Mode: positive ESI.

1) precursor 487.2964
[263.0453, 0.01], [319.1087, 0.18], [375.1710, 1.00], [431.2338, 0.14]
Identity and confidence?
Mass differences fit C4H8 to 431.2338. Fragments: 375.1710 C21H28O4P+, 319.1087 C17H20O4P+. [M+H]+ of C29H43O4P; best candidate, uncertain: CC(C)(C)c1cc2c(c(C(C)(C)C)c1)OP(=O)(O)Oc1c(cc(C(C)(C)C)cc1C(C)(C)C)C2. Estimated probability 0.54. Observed at 5.9 min.
Candidates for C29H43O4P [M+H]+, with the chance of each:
  54% CC(C)(C)c1cc2c(c(C(C)(C)C)c1)OP(=O)(O)Oc1c(cc(C(C)(C)C)cc1C(C)(C)C)C2
  4% CC(C)(C)c1ccc2c(C(C)(C)C)c1Cc1c(C(C)(C)C)ccc(c1C(C)(C)C)OP(=O)(O)O2
  4% COP1(=O)Oc2c(cc(C(C)(C)C)cc2C(C)(C)C)-c2cc(C(C)(C)C)cc(C(C)(C)C)c2O1
  4% CC(C)(C)c1cc2c(c(C(C)(C)C)c1)Cc1c(cc(C(C)(C)C)cc1C(C)(C)C)OP(=O)(O)O2
  34% none of these

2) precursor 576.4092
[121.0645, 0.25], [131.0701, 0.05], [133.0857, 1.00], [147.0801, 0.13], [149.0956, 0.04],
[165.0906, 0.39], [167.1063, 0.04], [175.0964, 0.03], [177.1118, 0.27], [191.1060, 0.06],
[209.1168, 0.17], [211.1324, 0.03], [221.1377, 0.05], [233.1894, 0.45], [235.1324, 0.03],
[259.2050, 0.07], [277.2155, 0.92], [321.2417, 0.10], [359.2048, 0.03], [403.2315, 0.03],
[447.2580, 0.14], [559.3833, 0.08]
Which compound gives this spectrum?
Main product ions: 277.2155 C18H29O2+, 133.0857 C6H13O3+. [M+NH4]+ of C30H54O9; best candidate, uncertain: Anapoe-X-114, CC(C)(C)CC(C)(C)c1ccc(OCCOCCOCCOCCOCCOCCOCCOCCO)cc1. Estimated probability 0.61. Observed at 6.0 min.
Candidates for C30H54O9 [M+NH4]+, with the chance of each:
  61% Anapoe-X-114, CC(C)(C)CC(C)(C)c1ccc(OCCOCCOCCOCCOCCOCCOCCOCCO)cc1
  39% none of these

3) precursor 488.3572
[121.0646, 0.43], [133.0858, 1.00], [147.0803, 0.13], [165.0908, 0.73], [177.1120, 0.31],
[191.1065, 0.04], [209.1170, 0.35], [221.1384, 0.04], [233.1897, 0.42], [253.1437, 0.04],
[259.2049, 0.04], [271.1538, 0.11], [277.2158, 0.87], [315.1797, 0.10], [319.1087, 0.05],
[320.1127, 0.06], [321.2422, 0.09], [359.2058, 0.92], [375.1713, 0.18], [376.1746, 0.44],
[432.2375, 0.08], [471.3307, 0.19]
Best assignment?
Mass differences fit NH3 to 471.3307. Fragment formulas: 359.2058 C18H31O7+, 165.0908 C10H13O2+. Likely CC(C)(C)CC(C)(C)c1ccc(OCCOCCOCCOCCOCCOCCO)cc1 (C26H46O7, [M+NH4]+). Estimated probability 0.72. Observed at 6.0 min.
Candidates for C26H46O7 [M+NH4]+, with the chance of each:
  72% CC(C)(C)CC(C)(C)c1ccc(OCCOCCOCCOCCOCCOCCO)cc1
  28% none of these

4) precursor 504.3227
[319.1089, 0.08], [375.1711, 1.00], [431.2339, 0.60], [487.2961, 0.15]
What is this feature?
Mass differences fit NH3 to 487.2961. Fragments: 431.2339 C25H36O4P+, 375.1711 C21H28O4P+. Tentative composition C29H47NO4P+. Estimated probability 0.59. Observed at 6.1 min.
Candidates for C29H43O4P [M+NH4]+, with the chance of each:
  47% CC(C)(C)c1cc2c(c(C(C)(C)C)c1)OP(=O)(O)Oc1c(cc(C(C)(C)C)cc1C(C)(C)C)C2
  53% none of these

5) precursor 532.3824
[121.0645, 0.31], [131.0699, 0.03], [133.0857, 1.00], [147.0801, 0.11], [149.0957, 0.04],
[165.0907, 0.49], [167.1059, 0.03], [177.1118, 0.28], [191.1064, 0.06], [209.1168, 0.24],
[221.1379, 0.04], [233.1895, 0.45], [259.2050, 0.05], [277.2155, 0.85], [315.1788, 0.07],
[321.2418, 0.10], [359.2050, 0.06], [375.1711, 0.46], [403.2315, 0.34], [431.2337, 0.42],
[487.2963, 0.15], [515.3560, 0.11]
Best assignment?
Mass differences fit NH3 to 515.3560. Assigned ions: 277.2155 C18H29O2+, 165.0907 C10H13O2+. Likely CC(C)(C)CC(C)(C)c1ccc(OCCOCCOCCOCCOCCOCCOCCO)cc1 (C28H50O8, [M+NH4]+). Likely class: Benzene and substituted derivatives. Estimated probability 0.73. Observed at 6.1 min.
Candidates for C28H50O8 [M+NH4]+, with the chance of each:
  73% CC(C)(C)CC(C)(C)c1ccc(OCCOCCOCCOCCOCCOCCOCCO)cc1
  27% none of these

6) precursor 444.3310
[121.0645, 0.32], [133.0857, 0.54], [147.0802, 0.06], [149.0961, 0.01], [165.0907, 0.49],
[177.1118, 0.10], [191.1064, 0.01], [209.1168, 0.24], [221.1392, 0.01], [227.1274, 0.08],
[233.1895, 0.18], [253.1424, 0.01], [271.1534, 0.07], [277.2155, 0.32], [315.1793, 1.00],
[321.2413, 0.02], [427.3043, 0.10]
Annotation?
Mass differences fit NH3 to 427.3043. Peaks explained: 315.1793 C16H27O6+, 165.0907 C10H13O2+, 121.0645 C8H9O+. Likely CC(C)(C)CC(C)(C)c1ccc(OCCOCCOCCOCCOCCO)cc1 (C24H42O6, [M+NH4]+). Estimated probability 0.75. Observed at 6.2 min.
Candidates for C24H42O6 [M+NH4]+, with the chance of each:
  75% CC(C)(C)CC(C)(C)c1ccc(OCCOCCOCCOCCOCCO)cc1
  25% none of these

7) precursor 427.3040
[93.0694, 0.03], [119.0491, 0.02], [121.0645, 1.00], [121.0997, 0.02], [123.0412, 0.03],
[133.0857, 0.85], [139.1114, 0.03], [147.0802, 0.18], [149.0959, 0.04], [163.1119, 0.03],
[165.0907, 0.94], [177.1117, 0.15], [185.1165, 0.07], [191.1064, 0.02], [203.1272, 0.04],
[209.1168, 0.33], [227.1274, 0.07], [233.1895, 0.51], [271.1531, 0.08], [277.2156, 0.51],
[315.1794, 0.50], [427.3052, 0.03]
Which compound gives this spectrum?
Fragment formulas: 277.2156 C18H29O2+, 233.1895 C16H25O+, 165.0907 C10H13O2+, 121.0645 C8H9O+. [M+H]+ of C24H42O6; best candidate, uncertain: CC(C)(C)CC(C)(C)c1ccc(OCCOCCOCCOCCOCCO)cc1. Estimated probability 0.69. Observed at 6.2 min.
Candidates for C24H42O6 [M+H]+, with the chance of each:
  69% CC(C)(C)CC(C)(C)c1ccc(OCCOCCOCCOCCOCCO)cc1
  4% CCCCCC(C)(C)c1ccc(OCCOCCOCCOCCOCCO)cc1
  27% none of these

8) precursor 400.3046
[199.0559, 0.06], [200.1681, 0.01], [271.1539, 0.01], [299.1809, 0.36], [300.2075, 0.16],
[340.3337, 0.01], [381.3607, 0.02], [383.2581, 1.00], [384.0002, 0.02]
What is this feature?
Tentative composition C22H42NO5+. This scan alone may not settle the call. Much of the strong signal is not assigned to this ion. Observed at 6.3 min.

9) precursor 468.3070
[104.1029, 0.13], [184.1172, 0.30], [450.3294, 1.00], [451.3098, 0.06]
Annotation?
Tentative composition C22H47NO7P+. Much of the strong signal is not assigned to this ion. Observed at 6.4 min.

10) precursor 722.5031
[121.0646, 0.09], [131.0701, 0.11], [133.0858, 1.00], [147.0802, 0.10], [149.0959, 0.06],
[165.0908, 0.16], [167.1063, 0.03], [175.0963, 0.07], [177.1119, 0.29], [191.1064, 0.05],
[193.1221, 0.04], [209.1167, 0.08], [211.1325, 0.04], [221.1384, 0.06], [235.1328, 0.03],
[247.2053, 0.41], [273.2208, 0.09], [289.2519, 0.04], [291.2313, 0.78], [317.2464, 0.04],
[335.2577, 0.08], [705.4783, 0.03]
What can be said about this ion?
Assigned ions: 291.2313 C19H31O2+, 247.2053 C17H27O+, 177.1119 C8H17O4+, 133.0858 C6H13O3+. [M+NH4]+ of C37H68O12; a weak lead is CCCCCCCCCc1ccc(OCCOCCOCCOCCOCCOCCOCCOCCOCCOCCOCCO)cc1 or something close to it. Estimated probability 0.53. Observed at 6.4 min.
Candidates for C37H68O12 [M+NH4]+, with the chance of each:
  39% CCCCCCCCCc1ccc(OCCOCCOCCOCCOCCOCCOCCOCCOCCOCCOCCO)cc1
  5% CCCCCCC(C)(C)c1ccc(OCCOCCOCCOCCOCCOCCOCCOCCOCCOCCOCCO)cc1
  5% CCC(C)CCC(CC)c1ccc(OCCOCCOCCOCCOCCOCCOCCOCCOCCOCCOCCO)cc1
  4% CCCCCC(C)(CC)c1ccc(OCCOCCOCCOCCOCCOCCOCCOCCOCCOCCOCCO)cc1
  47% none of these

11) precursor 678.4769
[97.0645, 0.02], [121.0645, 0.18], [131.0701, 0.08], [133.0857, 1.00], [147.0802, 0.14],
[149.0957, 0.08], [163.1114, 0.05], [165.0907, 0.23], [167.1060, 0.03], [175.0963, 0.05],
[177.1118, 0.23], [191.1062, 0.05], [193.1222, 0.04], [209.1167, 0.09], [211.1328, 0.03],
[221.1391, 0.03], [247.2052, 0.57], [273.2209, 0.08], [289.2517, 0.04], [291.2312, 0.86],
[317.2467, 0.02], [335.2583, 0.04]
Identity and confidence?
Fragments: 291.2312 C19H31O2+, 133.0857 C6H13O3+. [M+NH4]+ of C35H64O11; a weak lead is CCCCCCCCCc1ccc(OCCOCCOCCOCCOCCOCCOCCOCCOCCOCCO)cc1 or something close to it. Estimated probability 0.53. Observed at 6.5 min.
Candidates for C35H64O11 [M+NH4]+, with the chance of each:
  34% CCCCCCCCCc1ccc(OCCOCCOCCOCCOCCOCCOCCOCCOCCOCCO)cc1
  6% CC(C)CC(C)CC(C)c1ccc(OCCOCCOCCOCCOCCOCCOCCOCCOCCOCCO)cc1
  6% CCC(C)CCC(CC)c1ccc(OCCOCCOCCOCCOCCOCCOCCOCCOCCOCCO)cc1
  4% CCCCCCC(C)(C)c1ccc(OCCOCCOCCOCCOCCOCCOCCOCCOCCOCCO)cc1
  3% CC(C)CCCCCCc1ccc(OCCOCCOCCOCCOCCOCCOCCOCCOCCOCCO)cc1
  47% none of these

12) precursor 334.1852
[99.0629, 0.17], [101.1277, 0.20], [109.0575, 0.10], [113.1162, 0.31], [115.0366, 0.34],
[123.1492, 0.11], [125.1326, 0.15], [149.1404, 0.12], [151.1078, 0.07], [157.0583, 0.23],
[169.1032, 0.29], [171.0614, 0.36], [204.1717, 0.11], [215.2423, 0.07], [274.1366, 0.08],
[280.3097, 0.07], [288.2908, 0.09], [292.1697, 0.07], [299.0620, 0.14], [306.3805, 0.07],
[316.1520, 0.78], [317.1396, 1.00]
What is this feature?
Ion formula C15H28NO7+; adduct and structure open. This scan alone may not settle the call. Much of the strong signal is not assigned to this ion. Observed at 6.5 min.

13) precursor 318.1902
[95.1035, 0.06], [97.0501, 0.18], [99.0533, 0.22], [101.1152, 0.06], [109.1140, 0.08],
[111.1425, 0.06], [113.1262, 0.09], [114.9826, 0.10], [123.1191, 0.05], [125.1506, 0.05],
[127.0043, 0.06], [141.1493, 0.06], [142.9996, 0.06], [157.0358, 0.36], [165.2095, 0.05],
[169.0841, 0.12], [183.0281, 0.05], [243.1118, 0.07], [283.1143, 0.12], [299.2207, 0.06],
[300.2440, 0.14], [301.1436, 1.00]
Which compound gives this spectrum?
Ion formula C15H28NO6+; adduct and structure open. This scan alone may not settle the call. Much of the strong signal is not assigned to this ion. Observed at 6.5 min.

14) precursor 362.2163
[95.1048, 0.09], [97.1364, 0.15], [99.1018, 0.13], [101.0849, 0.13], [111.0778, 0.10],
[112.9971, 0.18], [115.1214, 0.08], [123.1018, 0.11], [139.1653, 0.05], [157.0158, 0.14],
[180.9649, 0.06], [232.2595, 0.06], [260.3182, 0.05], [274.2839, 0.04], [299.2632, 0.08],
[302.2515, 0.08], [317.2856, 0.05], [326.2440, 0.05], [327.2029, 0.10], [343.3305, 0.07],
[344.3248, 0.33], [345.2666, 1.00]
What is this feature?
Ion formula C17H32NO7+; adduct and structure open. This scan alone may not settle the call. Observed at 6.5 min.

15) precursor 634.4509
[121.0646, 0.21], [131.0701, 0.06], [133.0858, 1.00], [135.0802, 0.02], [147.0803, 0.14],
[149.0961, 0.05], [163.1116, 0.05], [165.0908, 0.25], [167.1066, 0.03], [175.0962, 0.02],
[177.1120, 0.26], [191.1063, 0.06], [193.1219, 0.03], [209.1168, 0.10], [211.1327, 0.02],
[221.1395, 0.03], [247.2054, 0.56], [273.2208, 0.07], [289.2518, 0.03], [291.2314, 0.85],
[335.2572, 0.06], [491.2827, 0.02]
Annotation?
Fragment formulas: 291.2314 C19H31O2+, 247.2054 C17H27O+, 133.0858 C6H13O3+. [M+NH4]+ of C33H60O10; best candidate, uncertain: Nonoxynol-9, CCCCCCCCCc1ccc(OCCOCCOCCOCCOCCOCCOCCOCCOCCO)cc1. Estimated probability 0.52. Observed at 6.6 min.
Candidates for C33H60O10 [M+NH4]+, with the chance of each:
  52% Nonoxynol-9, CCCCCCCCCc1ccc(OCCOCCOCCOCCOCCOCCOCCOCCOCCO)cc1
  7% CCC(C)CCC(CC)c1ccc(OCCOCCOCCOCCOCCOCCOCCOCCOCCO)cc1
  6% CCC(C)CC(C)(CC)c1ccc(OCCOCCOCCOCCOCCOCCOCCOCCOCCO)cc1
  5% CCCCCCC(C)(C)c1ccc(OCCOCCOCCOCCOCCOCCOCCOCCOCCO)cc1
  30% none of these

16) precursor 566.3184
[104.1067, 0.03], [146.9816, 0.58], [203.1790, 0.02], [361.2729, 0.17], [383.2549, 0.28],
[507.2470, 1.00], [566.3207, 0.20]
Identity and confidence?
Mass differences fit C3H9N to 507.2470. Peaks explained: 507.2470 C25H41NaO7P+, 146.9816 C2H5NaO4P+. Probably LPC 20:4, C28H50NO7P, as [M+Na]+. Estimated probability 0.89. Observed at 6.6 min.

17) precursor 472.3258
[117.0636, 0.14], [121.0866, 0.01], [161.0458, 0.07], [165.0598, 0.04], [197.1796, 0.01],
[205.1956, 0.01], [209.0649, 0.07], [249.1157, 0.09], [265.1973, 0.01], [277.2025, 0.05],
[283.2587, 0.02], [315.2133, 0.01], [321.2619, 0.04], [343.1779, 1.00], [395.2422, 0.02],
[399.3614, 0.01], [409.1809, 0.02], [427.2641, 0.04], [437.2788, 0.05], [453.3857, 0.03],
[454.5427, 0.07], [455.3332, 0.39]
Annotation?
Ion formula C25H46NO7+; adduct and structure open. This scan alone may not settle the call. Observed at 6.6 min.

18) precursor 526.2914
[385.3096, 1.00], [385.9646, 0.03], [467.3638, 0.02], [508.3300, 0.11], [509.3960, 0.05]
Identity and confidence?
Ion formula C27H45NO7P+; adduct and structure open. This scan alone may not settle the call. Estimated probability 0.98. Observed at 6.6 min.

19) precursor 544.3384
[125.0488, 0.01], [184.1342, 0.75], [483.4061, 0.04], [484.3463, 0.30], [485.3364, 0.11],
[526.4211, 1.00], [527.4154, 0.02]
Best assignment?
Tentative composition C28H51NO7P+. This scan alone may not settle the call. Much of the strong signal is not assigned to this ion. Observed at 6.7 min.

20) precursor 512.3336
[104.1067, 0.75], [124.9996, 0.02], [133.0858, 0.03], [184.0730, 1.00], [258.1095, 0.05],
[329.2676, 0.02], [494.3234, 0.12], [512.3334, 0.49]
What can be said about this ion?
Mass differences fit H2O to 494.3234. Tentatively the lipid LPC 16:0;O (C24H50NO8P, [M+H]+). Estimated probability 0.99. Observed at 6.7 min.

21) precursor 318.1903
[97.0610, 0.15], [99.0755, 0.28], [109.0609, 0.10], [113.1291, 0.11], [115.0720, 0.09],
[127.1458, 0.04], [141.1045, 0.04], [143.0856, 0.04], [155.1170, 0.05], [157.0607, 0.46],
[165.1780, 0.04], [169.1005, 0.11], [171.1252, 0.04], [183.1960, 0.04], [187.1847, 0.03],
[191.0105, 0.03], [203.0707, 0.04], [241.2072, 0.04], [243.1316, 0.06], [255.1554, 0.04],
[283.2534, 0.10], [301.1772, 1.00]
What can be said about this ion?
Ion formula C15H28NO6+; adduct and structure open. This scan alone may not settle the call. Much of the strong signal is not assigned to this ion. Observed at 6.8 min.

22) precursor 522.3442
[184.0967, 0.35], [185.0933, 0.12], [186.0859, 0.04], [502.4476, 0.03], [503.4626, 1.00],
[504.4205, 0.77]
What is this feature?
Tentative composition C26H51NO7P+. What was isolated is the M+2 isotope of that ion. Observed at 6.9 min.

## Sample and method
Acquired on: LTQ Velos ETD
Sample metadata: run type: pooled QC; method: LC-MS/MS lipidomics positive mode
Data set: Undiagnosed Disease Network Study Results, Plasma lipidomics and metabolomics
